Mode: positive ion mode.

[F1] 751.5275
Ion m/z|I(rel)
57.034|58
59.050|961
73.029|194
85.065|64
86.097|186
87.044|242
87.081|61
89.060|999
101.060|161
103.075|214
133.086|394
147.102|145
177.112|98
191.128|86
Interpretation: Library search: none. No formula scored well. By mass alone: 147.102 C7H15O3+, 133.086 C6H13O3+, 103.075 C5H11O2+, 101.060 C5H9O2+, 89.060 C4H9O2+, 87.081 C5H11O+, 87.044 C4H7O2+, 86.097 C5H12N+, 85.065 C5H9O+, 73.029 C3H5O2+, 59.050 C3H7O+. Often a marker: 133.086 (polyethylene glycol unit), 89.060 (polyethylene glycol unit); isomers are possible. Eluted at 402 s.

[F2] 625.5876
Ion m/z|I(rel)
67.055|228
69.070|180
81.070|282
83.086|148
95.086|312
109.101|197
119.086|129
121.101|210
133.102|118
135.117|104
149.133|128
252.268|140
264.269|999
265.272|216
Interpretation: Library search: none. Formula candidates: C38H77N2O4+, score 0.33. By mass alone: 149.133 C11H17+, 135.117 C10H15+, 133.102 C10H13+, 119.086 C9H11+, 109.101 C8H13+, 95.086 C7H11+, 83.086 C6H11+, 81.070 C6H9+, 69.070 C5H9+, 67.055 C5H7+. Eluted at 448 s.

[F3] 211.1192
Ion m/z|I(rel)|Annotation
56.050|125|C3H6N+
83.061|89|C4H7N2+
89.060|204|
97.076|101|C5H9N2+
110.072|132|C5H8N3+
123.080|100|
124.087|206|C6H10N3+ (C3H5NO2 lost)
136.087|89|C7H10N3+ (C2H5NO2 lost)
150.067|302|C7H8N3O+ (C2H7NO lost)
153.091|93|
165.114|180|C8H13N4+ (CH2O2 lost)
168.077|999|C7H10N3O2+ (C2H5N lost)
169.080|118|
195.123|167|
Interpretation: Tentative composition C9H15N4O2+. (p = 0.69). Eluted at 484 s.

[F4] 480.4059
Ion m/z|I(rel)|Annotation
69.070|133|C5H9+
81.070|146|C6H9+
85.029|999|C4H5O2+
89.060|480|
95.086|155|C7H11+
104.107|444|C5H14NO+
133.086|270|
149.097|219|C10H13O+
165.091|159|C10H13O2+
187.037|140|
283.176|187|
357.280|390|
358.284|130|
480.406|182|C29H54NO4+ (precursor)
Interpretation: Composition C29H54NO4+; not identified further. Likely class: Fatty Acyls. This scan alone may not settle the call. (p = 0.95). Eluted at 363 s.

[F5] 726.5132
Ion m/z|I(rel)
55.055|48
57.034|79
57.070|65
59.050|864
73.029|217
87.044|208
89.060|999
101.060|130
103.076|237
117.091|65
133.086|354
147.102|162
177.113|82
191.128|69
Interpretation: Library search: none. Formula candidates: C38H73NNaO10+, score 0.22. By mass alone: 147.102 C7H15O3+, 133.086 C6H13O3+, 117.091 C6H13O2+, 103.076 C5H11O2+, 101.060 C5H9O2+, 89.060 C4H9O2+, 87.044 C4H7O2+, 73.029 C3H5O2+, 59.050 C3H7O+, 57.070 C4H9+. Often a marker: 133.086 (polyethylene glycol unit), 89.060 (polyethylene glycol unit); isomers are possible. Eluted at 405 s.

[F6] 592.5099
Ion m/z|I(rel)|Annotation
81.070|53|C6H9+
95.086|62|C7H11+
109.101|44|C8H13+
157.975|103|
175.986|116|
252.270|41|C17H34N+
264.269|999|C18H34N+
265.273|121|
282.279|112|C18H36NO+
Interpretation: C40H66NO2+; most likely C40H67NO3 as [M+H-H2O]+. No structure assigned. (p = 0.79). Eluted at 472 s.

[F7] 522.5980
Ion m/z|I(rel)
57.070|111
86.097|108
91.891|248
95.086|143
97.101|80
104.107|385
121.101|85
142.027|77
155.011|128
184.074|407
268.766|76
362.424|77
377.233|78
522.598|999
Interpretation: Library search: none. No formula scored well. By mass alone: 104.107 C5H14NO+, 97.101 C7H13+, 95.086 C7H11+, 86.097 C5H12N+, 57.070 C4H9+. Often a marker: 104.107 (choline); isomers are possible. Eluted at 399 s.

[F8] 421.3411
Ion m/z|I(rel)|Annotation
69.070|97|C5H9+
71.086|60|C5H11+
80.948|133|
81.070|145|C6H9+
90.977|145|
93.070|83|C7H9+
95.086|135|C7H11+
105.070|65|C8H9+
107.086|132|C8H11+
109.102|66|C8H13+
121.101|66|
135.117|61|C10H15+
167.071|284|C9H11O3+
421.341|999|C23H46N2NaO3+ (precursor)
Interpretation: C23H46N2NaO3+; most likely C23H46N2O3 as [M+Na]+. No structure assigned. Likely class: Carboxylic acids and derivatives. This ion alone may not settle the call. (p = 0.79). Eluted at 360 s.

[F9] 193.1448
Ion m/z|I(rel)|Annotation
89.060|247|
110.072|295|C5H8N3+ (C5H9N lost)
111.092|219|C6H11N2+ (C4H6N2 lost)
112.087|284|C5H10N3+ (C5H7N lost)
113.082|999|C4H9N4+ (C6H8 lost)
135.117|588|
136.087|218|C7H10N3+ (C3H7N lost)
137.083|724|C6H9N4+ (C4H8 lost)
151.098|283|C7H11N4+ (C3H6 lost)
154.109|772|
155.093|797|
161.082|244|
178.109|680|
179.093|696|
Interpretation: Tentative composition C10H17N4+. The call may need more than this one scan. (p = 0.56). Eluted at 439 s.

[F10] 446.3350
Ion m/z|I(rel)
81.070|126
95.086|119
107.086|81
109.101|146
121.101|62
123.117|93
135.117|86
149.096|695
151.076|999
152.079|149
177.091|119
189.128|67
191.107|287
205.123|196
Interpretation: C28H45O4+; most likely C28H44O4 as [M+H]+. No structure assigned. What was isolated is the M+1 isotope of that ion. (p = 0.70). Eluted at 344 s.

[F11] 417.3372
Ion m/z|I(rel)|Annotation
57.070|125|C4H9+
69.070|57|C5H9+
71.086|123|C5H11+
83.086|74|C6H11+
85.101|105|C6H13+
97.065|76|C6H9O+
137.060|79|C8H9O2+
149.876|61|
153.055|999|C8H9O3+
154.058|63|
169.086|59|C9H13O3+
169.190|57|
329.164|65|
385.413|71|
Interpretation: Tentative composition C27H45O3+. (p = 0.81). Eluted at 469 s.

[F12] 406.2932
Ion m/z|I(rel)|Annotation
81.070|40|C6H9+
95.086|53|C7H11+
99.081|47|C6H11O+
123.044|78|C7H7O2+
151.076|41|C9H11O2+
264.269|168|C18H34N+
265.272|42|
316.262|47|C19H35NNaO+ (C3H6O3 lost)
346.272|999|C20H37NNaO2+ (C2H4O2 lost)
347.276|234|
406.293|369|C22H41NNaO4+ (precursor)
Interpretation: Tentative composition C22H41NNaO4+. This ion alone may not settle the call. (p = 0.58). Eluted at 369 s.

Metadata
Species: Mus musculus
Acquired on: Q Exactive
Material: feces
Method: C18 positive mode DDA Q Exactive
Study: Maternal Infant Mouse Antibiotics
